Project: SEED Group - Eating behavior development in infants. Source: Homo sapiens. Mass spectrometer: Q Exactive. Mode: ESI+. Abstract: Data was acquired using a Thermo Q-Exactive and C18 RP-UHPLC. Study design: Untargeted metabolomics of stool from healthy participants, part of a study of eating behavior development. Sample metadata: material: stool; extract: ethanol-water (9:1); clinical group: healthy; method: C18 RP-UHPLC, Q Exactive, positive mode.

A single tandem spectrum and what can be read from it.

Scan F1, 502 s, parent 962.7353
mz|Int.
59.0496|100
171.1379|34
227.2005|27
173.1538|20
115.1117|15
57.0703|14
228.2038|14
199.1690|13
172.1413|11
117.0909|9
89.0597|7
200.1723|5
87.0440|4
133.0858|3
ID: Small ions: 173.1538 C10H21O2+, 171.1379 C10H19O2+, 117.0909 C6H13O2+, 115.1117 C7H15O+, 89.0597 C4H9O2+, 59.0496 C3H7O+, 57.0703 C4H9+.
